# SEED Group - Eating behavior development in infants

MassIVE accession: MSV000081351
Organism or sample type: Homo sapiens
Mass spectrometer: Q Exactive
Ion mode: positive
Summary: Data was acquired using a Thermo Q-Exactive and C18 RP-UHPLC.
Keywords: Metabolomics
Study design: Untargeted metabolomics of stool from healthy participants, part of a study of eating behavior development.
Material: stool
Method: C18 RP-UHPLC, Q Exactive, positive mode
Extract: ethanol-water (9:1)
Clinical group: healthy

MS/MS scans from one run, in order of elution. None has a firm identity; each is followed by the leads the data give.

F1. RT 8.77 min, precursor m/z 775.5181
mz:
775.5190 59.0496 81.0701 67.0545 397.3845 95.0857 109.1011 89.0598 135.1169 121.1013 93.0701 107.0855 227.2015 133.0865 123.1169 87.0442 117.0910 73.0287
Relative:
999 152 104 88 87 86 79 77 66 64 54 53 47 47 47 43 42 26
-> Low-mass fragments fit 135.1169 C10H15+, 123.1169 C9H15+, 121.1013 C9H13+, 117.0910 C6H13O2+, 109.1011 C8H13+, 107.0855 C8H11+, 95.0857 C7H11+, 93.0701 C7H9+, 89.0598 C4H9O2+, 87.0442 C4H7O2+, 81.0701 C6H9+, 73.0287 C3H5O2+, 67.0545 C5H7+, 59.0496 C3H7O+. No formula scored well. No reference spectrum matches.

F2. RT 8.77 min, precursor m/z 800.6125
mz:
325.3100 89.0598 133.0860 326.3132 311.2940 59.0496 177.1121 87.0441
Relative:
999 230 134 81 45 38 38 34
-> C41H86NO13+; most likely C41H82O13 as [M+NH4]+. No structure assigned.
Peak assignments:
- 325.3100: C21H41O2+
- 311.2940: C20H39O2+
- 89.0598: C4H9O2+

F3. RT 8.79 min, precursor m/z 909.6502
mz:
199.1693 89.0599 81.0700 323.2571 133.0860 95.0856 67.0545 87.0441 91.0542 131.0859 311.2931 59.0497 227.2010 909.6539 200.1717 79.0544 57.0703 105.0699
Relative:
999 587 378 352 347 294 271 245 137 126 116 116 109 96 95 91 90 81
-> C46H94NaO15+; most likely C46H94O15 as [M+Na]+. No structure assigned. Another ion of the same compound would help confirm this.
Peak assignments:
- 909.6539: precursor
- 311.2931: C20H39O2+
- 227.2010: C14H27O2+
- 199.1693: C12H23O2+
- 131.0859: C10H11+
- 105.0699: C8H9+
- 95.0856: C7H11+
- 91.0542: C7H7+
- 89.0599: C4H9O2+
- 87.0441: C4H7O2+
- 81.0700: C6H9+
- 79.0544: C6H7+
- 67.0545: C5H7+
- 59.0497: C3H7O+
- 57.0703: C4H9+

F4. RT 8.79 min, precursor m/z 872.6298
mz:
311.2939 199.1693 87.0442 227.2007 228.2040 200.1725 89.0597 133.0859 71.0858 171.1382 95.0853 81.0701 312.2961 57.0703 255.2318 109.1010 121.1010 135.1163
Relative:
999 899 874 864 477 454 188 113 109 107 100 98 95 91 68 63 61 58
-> Best ion formula, uncertain: C44H90NO15+.
Chance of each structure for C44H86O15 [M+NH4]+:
- CCCCCCCCCCCCCCCCCC(=O)OCCOCCOCCOCCOCCOCCOCCOCCOCCOCCOCCOCCOC(C)=O (0.43)
- none of these (0.57)
Peak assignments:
- 311.2939: C20H39O2+
- 255.2318: C16H31O2+
- 227.2007: C14H27O2+
- 199.1693: C12H23O2+
- 171.1382: C10H19O2+
- 135.1163: C10H15+
- 121.1010: C9H13+
- 109.1010: C8H13+
- 95.0853: C7H11+
- 89.0597: C4H9O2+
- 87.0442: C4H7O2+
- 81.0701: C6H9+
- 71.0858: C5H11+
- 57.0703: C4H9+

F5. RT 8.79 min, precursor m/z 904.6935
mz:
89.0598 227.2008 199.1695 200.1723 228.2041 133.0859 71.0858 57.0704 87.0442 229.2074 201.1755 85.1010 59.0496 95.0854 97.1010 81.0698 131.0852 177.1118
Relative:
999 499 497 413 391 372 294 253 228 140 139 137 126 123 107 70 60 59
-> C46H98NO15+; most likely C46H94O15 as [M+NH4]+. No structure assigned. This scan alone may not settle the call.
Chance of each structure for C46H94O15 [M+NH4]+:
- CCCCCCCCCCCCCCCCCCOCCOCCOCCOCCOCCOCCOCCOCCOCCOCCOCCOCCOCCOCCO (0.40)
- none of these (0.60)
Peak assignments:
- 227.2008: C14H27O2+
- 199.1695: C12H23O2+
- 177.1118: C8H17O4+
- 131.0852: C10H11+
- 97.1010: C7H13+
- 95.0854: C7H11+
- 89.0598: C4H9O2+
- 87.0442: C4H7O2+
- 85.1010: C6H13+
- 81.0698: C6H9+
- 71.0858: C5H11+
- 59.0496: C3H7O+
- 57.0704: C4H9+

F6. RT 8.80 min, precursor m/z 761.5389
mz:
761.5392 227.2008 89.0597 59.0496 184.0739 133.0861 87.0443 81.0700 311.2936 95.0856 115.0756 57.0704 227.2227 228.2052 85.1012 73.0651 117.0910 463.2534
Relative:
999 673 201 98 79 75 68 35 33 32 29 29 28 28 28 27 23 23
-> Low-mass fragments fit 89.0597 C4H9O2+, 87.0443 C4H7O2+, 81.0700 C6H9+, 59.0496 C3H7O+. No formula scored well. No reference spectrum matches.

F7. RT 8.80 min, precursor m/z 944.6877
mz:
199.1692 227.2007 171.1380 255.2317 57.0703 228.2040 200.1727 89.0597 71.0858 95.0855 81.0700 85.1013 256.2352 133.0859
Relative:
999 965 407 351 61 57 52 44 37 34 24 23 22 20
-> C48H98NO16+; most likely C48H94O16 as [M+NH4]+. No structure assigned. Likely class: Glycerolipids.
Chance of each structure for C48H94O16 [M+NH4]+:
- CCCCCCCCCCCCCC(=O)OCCOCCOCCOCCOCCOCCOCCOCCOCCOCCOCCOCCOCCOC(=O)CCCCCCC (in silico) (0.11)
- CCCCCCCCCCCC(=O)OCCOCCOCCOCCOCCOCCOCCOCCOCCOCCOCCOCCOCCOC(=O)CCCCCCCCC (in silico) (0.10)
- none of these (0.79)
Peak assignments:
- 255.2317: C16H31O2+
- 227.2007: C14H27O2+
- 199.1692: C12H23O2+
- 171.1380: C10H19O2+
- 89.0597: C4H9O2+
- 57.0703: C4H9+

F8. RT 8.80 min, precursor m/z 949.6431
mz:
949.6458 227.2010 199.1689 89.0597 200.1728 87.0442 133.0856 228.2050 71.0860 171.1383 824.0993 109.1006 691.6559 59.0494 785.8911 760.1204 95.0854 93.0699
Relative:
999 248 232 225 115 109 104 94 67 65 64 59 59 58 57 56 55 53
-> C48H94NaO16+; most likely C48H94O16 as [M+Na]+. No structure assigned. Another ion of the same compound would help confirm this.
Peak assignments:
- 949.6458: precursor
- 227.2010: C14H27O2+
- 199.1689: C12H23O2+
- 171.1383: C10H19O2+
- 109.1006: C8H13+
- 95.0854: C7H11+
- 93.0699: C7H9+
- 89.0597: C4H9O2+
- 87.0442: C4H7O2+
- 71.0860: C5H11+
- 59.0494: C3H7O+

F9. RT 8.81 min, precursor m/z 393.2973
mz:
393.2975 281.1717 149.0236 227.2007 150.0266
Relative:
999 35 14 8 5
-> [M+Na]+ of C22H42O4; probably Di(2-ethylhexyl) adipate, CCCCC(CC)COC(=O)CCCCC(=O)OCC(CC)CCCC or a near isomer.
Chance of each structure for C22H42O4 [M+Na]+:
- Di(2-ethylhexyl) adipate, CCCCC(CC)COC(=O)CCCCC(=O)OCC(CC)CCCC (0.48)
- none of these (0.52)
Peak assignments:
- 393.2975: precursor
- 281.1717: C14H26NaO4+ (C8H16 lost)
- 227.2007: C14H27O2+ (C8H15NaO2 lost)

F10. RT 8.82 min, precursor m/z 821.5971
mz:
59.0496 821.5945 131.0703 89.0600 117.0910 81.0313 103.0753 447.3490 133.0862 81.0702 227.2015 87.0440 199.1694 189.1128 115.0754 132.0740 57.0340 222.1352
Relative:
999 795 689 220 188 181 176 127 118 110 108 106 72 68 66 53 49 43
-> C42H86NaO13+; most likely C42H86O13 as [M+Na]+. No structure assigned. Another ion of the same compound would help confirm this.
Peak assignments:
- 821.5945: precursor
- 447.3490: C28H47O4+
- 227.2015: C14H27O2+
- 199.1694: C12H23O2+
- 189.1128: C9H17O4+
- 131.0703: C6H11O3+
- 117.0910: C6H13O2+
- 115.0754: C6H11O2+
- 103.0753: C5H11O2+
- 89.0600: C4H9O2+
- 87.0440: C4H7O2+
- 81.0702: C6H9+
- 81.0313: C3H6NaO+
- 59.0496: C3H7O+
- 57.0340: C3H5O+

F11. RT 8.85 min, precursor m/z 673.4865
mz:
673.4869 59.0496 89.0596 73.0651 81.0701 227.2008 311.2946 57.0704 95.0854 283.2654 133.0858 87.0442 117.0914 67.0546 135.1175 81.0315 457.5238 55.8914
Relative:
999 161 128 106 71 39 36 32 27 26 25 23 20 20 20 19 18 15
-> [M+Na]+ of C35H70O10; a weak lead is CCCCCCCCCCCCCCCCCC(=O)OCCOCCOCCOCCOCCOCCOCCOCCOC or something close to it. Another ion of the same compound would help confirm this.
Peak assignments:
- 673.4869: precursor
- 311.2946: C20H39O2+
- 227.2008: C14H27O2+
- 135.1175: C10H15+
- 117.0914: C6H13O2+
- 95.0854: C7H11+
- 87.0442: C4H7O2+
- 81.0701: C6H9+
- 81.0315: C3H6NaO+
- 73.0651: C4H9O+
- 67.0546: C5H7+
- 59.0496: C3H7O+
- 57.0704: C4H9+

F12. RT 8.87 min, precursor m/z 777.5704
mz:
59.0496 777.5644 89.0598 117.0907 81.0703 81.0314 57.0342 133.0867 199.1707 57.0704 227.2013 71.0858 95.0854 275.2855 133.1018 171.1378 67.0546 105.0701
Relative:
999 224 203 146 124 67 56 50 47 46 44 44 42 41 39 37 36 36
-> C40H82NaO12+; most likely C40H82O12 as [M+Na]+. No structure assigned. Another ion of the same compound would help confirm this.
Peak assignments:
- 777.5644: precursor
- 227.2013: C14H27O2+
- 117.0907: C6H13O2+
- 95.0854: C7H11+
- 89.0598: C4H9O2+
- 81.0703: C6H9+
- 81.0314: C3H6NaO+
- 71.0858: C5H11+
- 59.0496: C3H7O+
- 57.0704: C4H9+
- 57.0342: C3H5O+

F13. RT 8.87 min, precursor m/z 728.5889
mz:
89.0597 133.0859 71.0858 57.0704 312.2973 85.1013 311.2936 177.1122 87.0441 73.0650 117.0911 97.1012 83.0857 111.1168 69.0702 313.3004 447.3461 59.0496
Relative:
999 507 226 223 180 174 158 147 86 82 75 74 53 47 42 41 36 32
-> [M+NH4]+ of C38H78O11; a weak lead is CCCCCCCCCCCCCCCCCCOCCOCCOCCOCCOCCOCCOCCOCCOCCOCCO or something close to it.
Chance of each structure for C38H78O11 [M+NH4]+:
- CCCCCCCCCCCCCCCCCCOCCOCCOCCOCCOCCOCCOCCOCCOCCOCCO (0.68)
- none of these (0.32)
Peak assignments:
- 311.2936: C20H39O2+
- 117.0911: C6H13O2+
- 111.1168: C8H15+
- 97.1012: C7H13+
- 87.0441: C4H7O2+
- 85.1013: C6H13+
- 83.0857: C6H11+
- 73.0650: C4H9O+
- 71.0858: C5H11+
- 69.0702: C5H9+
- 57.0704: C4H9+

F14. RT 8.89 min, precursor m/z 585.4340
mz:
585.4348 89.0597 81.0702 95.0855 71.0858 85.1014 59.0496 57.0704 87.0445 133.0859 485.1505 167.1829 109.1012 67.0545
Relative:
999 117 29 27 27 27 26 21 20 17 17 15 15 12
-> C31H62NaO8+; most likely C31H62O8 as [M+Na]+. No structure assigned. This scan alone may not settle the call.
Chance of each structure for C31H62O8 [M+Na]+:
- CCCCCCCCCCCC(=O)OCCOCCOCCOCCOCCOCCOCCCCCCC (0.35)
- none of these (0.65)
Peak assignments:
- 585.4348: precursor
- 109.1012: C8H13+
- 95.0855: C7H11+
- 87.0445: C4H7O2+
- 85.1014: C6H13+
- 81.0702: C6H9+
- 71.0858: C5H11+
- 67.0545: C5H7+
- 59.0496: C3H7O+
- 57.0704: C4H9+

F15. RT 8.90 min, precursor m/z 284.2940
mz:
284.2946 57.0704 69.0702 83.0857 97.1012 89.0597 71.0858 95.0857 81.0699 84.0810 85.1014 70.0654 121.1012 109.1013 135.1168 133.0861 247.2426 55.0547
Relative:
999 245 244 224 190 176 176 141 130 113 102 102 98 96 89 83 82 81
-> C18H38NO+; most likely C18H37NO as [M+H]+. No structure assigned.
Peak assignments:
- 284.2946: precursor
- 135.1168: C10H15+ (C8H23NO lost)
- 121.1012: C9H13+ (C9H25NO lost)
- 109.1013: C8H13+ (C10H25NO lost)
- 97.1012: C7H13+ (C11H25NO lost)
- 95.0857: C7H11+ (C11H27NO lost)
- 85.1014: C6H13+ (C12H25NO lost)
- 84.0810: C5H10N+
- 83.0857: C6H11+
- 81.0699: C6H9+
- 71.0858: C5H11+
- 70.0654: C4H8N+
- 69.0702: C5H9+
- 57.0704: C4H9+
- 55.0547: C4H7+

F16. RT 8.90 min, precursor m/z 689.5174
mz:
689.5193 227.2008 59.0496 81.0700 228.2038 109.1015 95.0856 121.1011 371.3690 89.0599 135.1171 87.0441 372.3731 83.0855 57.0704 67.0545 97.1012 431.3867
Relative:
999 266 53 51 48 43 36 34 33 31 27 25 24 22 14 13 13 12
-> [M+Na]+ of C36H74O10; a weak lead is CCCCCCCCCCCCOCC(C)OCC(C)OCC(C)OCC(C)OCC(C)OCC(C)OCCOCCOCCO or something close to it. Another ion of the same compound would help confirm this.
Peak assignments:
- 689.5193: precursor
- 371.3690: C27H47+
- 227.2008: C14H27O2+
- 135.1171: C10H15+
- 121.1011: C9H13+
- 109.1015: C8H13+
- 97.1012: C7H13+
- 95.0856: C7H11+
- 87.0441: C4H7O2+
- 83.0855: C6H11+
- 81.0700: C6H9+
- 67.0545: C5H7+
- 59.0496: C3H7O+
- 57.0704: C4H9+

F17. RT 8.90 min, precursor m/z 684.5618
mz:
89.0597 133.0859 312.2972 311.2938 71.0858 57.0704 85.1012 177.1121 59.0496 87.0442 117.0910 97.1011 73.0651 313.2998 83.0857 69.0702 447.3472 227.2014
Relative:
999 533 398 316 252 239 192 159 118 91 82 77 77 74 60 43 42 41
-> C36H78NO10+; most likely C36H74O10 as [M+NH4]+. No structure assigned.
Chance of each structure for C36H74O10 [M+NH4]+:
- CCCCCCCCCCCCCCCCCCOCCOCCOCCOCCOCCOCCOCCOCCOCCO (0.30)
- CCCCCCCCCCCCCCCCOCC(C)OCC(C)OCCOCCOCCOCCOCCOCCOCCO (0.17)
- CCCCCCCCCCCCCCOCC(C)OCC(C)OCC(C)OCC(C)OCCOCCOCCOCCOCCO (0.04)
- none of these (0.49)
Peak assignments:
- 311.2938: C20H39O2+
- 227.2014: C14H27O2+
- 117.0910: C6H13O2+
- 97.1011: C7H13+
- 87.0442: C4H7O2+
- 85.1012: C6H13+
- 83.0857: C6H11+
- 73.0651: C4H9O+
- 71.0858: C5H11+
- 69.0702: C5H9+
- 59.0496: C3H7O+
- 57.0704: C4H9+

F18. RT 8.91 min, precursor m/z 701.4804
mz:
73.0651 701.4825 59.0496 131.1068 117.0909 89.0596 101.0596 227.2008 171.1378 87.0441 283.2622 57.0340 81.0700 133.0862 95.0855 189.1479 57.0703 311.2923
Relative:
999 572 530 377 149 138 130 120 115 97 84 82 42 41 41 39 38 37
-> C36H70NaO11+; most likely C36H70O11 as [M+Na]+. No structure assigned. Another ion of the same compound would help confirm this.
Peak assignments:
- 701.4825: precursor
- 283.2622: C18H35O2+
- 227.2008: C14H27O2+
- 171.1378: C10H19O2+
- 131.1068: C7H15O2+
- 117.0909: C6H13O2+
- 101.0596: C5H9O2+
- 95.0855: C7H11+
- 89.0596: C4H9O2+
- 87.0441: C4H7O2+
- 81.0700: C6H9+
- 73.0651: C4H9O+
- 59.0496: C3H7O+
- 57.0340: C3H5O+

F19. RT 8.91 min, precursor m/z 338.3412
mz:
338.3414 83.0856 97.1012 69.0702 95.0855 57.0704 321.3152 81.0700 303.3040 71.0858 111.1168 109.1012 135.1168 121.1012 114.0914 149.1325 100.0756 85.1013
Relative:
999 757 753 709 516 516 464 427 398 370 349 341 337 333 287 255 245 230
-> C22H44NO+; most likely C22H43NO as [M+H]+. No structure assigned. Likely class: Fatty Acyls.
Peak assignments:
- 338.3414: precursor
- 321.3152: C22H41O+ (NH3 lost)
- 303.3040: C22H39+ (H2O + NH3 lost)
- 149.1325: C11H17+ (C11H27NO lost)
- 135.1168: C10H15+
- 121.1012: C9H13+
- 114.0914: C6H12NO+
- 111.1168: C8H15+
- 109.1012: C8H13+
- 100.0756: C5H10NO+
- 97.1012: C7H13+
- 95.0855: C7H11+
- 85.1013: C6H13+
- 83.0856: C6H11+
- 81.0700: C6H9+
- 71.0858: C5H11+
- 69.0702: C5H9+
- 57.0704: C4H9+

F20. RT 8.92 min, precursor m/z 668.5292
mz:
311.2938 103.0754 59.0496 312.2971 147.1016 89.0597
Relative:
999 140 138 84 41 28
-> [M+NH4]+ of C35H70O10; probably CCCCCCCCCCCCCCCCCC(=O)OCCOCCOCCOCCOCCOCCOCCOCCOC or a near isomer.
Chance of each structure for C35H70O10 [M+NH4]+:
- CCCCCCCCCCCCCCCCCC(=O)OCCOCCOCCOCCOCCOCCOCCOCCOC (0.70)
- none of these (0.30)
Peak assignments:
- 311.2938: C20H39O2+
- 147.1016: C7H15O3+
- 103.0754: C5H11O2+
- 59.0496: C3H7O+

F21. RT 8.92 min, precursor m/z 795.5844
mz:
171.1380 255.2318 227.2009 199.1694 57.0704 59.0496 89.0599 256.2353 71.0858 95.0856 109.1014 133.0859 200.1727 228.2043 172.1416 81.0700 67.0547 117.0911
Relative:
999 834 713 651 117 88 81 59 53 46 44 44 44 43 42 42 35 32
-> Best ion formula, uncertain: C42H83O13+.
Chance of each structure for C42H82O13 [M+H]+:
- CCCCCCCCCCCCCC(=O)OCCOCCOCCOCCOCCOCCOCCOCCOCCOCCOC(=O)CCCCCCC (in silico) (0.22)
- none of these (0.78)
Peak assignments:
- 255.2318: C16H31O2+
- 227.2009: C14H27O2+
- 199.1694: C12H23O2+
- 171.1380: C10H19O2+
- 109.1014: C8H13+
- 95.0856: C7H11+
- 89.0599: C4H9O2+
- 81.0700: C6H9+
- 71.0858: C5H11+
- 59.0496: C3H7O+
- 57.0704: C4H9+

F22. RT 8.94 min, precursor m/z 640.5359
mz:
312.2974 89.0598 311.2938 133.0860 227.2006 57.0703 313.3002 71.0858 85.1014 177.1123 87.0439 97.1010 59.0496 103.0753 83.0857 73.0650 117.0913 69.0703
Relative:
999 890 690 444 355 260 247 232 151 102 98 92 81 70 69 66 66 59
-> Composition C34H74NO9+; not identified further.
Peak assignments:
- 311.2938: C20H39O2+
- 227.2006: C14H27O2+
- 117.0913: C6H13O2+
- 103.0753: C5H11O2+
- 97.1010: C7H13+
- 87.0439: C4H7O2+
- 85.1014: C6H13+
- 83.0857: C6H11+
- 73.0650: C4H9O+
- 71.0858: C5H11+
- 69.0703: C5H9+
- 59.0496: C3H7O+
- 57.0703: C4H9+

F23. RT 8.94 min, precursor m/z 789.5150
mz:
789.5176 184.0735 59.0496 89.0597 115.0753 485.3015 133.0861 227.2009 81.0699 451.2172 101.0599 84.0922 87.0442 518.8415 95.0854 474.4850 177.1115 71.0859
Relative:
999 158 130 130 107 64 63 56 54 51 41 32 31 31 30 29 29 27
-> Low-mass fragments fit 101.0599 C5H9O2+, 95.0854 C7H11+, 89.0597 C4H9O2+, 87.0442 C4H7O2+, 81.0699 C6H9+, 71.0859 C5H11+, 59.0496 C3H7O+. No formula scored well. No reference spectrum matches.

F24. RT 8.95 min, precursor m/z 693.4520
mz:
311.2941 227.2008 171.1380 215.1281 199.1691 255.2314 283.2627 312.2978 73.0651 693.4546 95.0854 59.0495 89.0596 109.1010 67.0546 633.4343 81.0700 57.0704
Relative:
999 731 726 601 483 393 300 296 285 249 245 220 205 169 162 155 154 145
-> Best ion formula, uncertain: C37H66NaO10+. This scan alone may not settle the call.
Peak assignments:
- 693.4546: precursor
- 633.4343: C35H62NaO8+ (C2H4O2 lost)
- 311.2941: C20H39O2+
- 283.2627: C18H35O2+
- 255.2314: C16H31O2+
- 227.2008: C14H27O2+
- 215.1281: C11H19O4+
- 199.1691: C12H23O2+
- 171.1380: C10H19O2+
- 109.1010: C8H13+
- 95.0854: C7H11+
- 81.0700: C6H9+
- 73.0651: C4H9O+
- 67.0546: C5H7+
- 59.0495: C3H7O+
- 57.0704: C4H9+

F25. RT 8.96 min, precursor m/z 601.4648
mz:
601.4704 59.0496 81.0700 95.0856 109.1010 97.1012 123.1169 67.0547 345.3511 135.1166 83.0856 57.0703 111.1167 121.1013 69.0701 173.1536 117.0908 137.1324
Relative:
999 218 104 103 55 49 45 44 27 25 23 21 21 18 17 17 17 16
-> Ranked ion formulas (unconfirmed): C34H65O8+, score 0.52; C38H65O3S+, score 0.31. Top candidate: [M+H]+ of C34H64O8. If C34H65O8+: main product ions: 345.3511 C25H45+, 173.1536 C10H21O2+, 137.1324 C10H17+, 135.1166 C10H15+, 123.1169 C9H15+, 121.1013 C9H13+, 117.0908 C6H13O2+, 111.1167 C8H15+, 109.1010 C8H13+, 97.1012 C7H13+, 95.0856 C7H11+, 83.0856 C6H11+, 81.0700 C6H9+, 69.0701 C5H9+, 67.0547 C5H7+, 59.0496 C3H7O+, 57.0703 C4H9+. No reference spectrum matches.
